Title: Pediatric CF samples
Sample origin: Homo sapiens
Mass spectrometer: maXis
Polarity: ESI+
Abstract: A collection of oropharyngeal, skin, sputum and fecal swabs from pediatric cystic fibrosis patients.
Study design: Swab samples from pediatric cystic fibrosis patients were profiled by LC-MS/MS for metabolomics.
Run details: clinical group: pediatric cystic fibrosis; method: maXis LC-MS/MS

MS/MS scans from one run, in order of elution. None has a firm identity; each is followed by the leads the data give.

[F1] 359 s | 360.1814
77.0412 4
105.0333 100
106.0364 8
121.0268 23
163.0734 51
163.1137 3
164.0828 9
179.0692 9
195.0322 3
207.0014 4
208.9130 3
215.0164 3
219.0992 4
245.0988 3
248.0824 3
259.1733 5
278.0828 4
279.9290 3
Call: [M+NH4]+ of C20H22O5; a weak lead is Di(propylene glycol) dibenzoate, CC(COCC(C)OC(=O)c1ccccc1)OC(=O)c1ccccc1 or something close to it.
Candidates for C20H22O5 [M+NH4]+, with the chance of each: Di(propylene glycol) dibenzoate, CC(COCC(C)OC(=O)c1ccccc1)OC(=O)c1ccccc1 (17%); 2-(2-benzoyloxypropoxy)propyl benzoate, CC(COC(=O)c1ccccc1)OCC(C)OC(=O)c1ccccc1 (16%); 3-(3-benzoyloxypropoxy)propyl benzoate, O=C(OCCCOCCCOC(=O)c1ccccc1)c1ccccc1 (4%); other (63%)
Annotated peaks: 105.0333 = C7H5O+; 179.0692 = C10H11O3+

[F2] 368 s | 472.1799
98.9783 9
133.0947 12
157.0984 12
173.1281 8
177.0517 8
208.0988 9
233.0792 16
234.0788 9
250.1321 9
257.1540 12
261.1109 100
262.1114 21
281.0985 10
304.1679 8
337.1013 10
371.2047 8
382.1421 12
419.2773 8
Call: Fragments with one fitting formula: 173.1281 C8H17N2O2+.

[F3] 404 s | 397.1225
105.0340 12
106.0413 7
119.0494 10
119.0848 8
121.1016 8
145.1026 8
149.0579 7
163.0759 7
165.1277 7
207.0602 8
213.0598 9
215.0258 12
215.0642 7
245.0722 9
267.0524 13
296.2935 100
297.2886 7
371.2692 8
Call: Fragments with one fitting formula: 165.1277 C11H17O+, 121.1016 C9H13+, 119.0848 C9H11+.
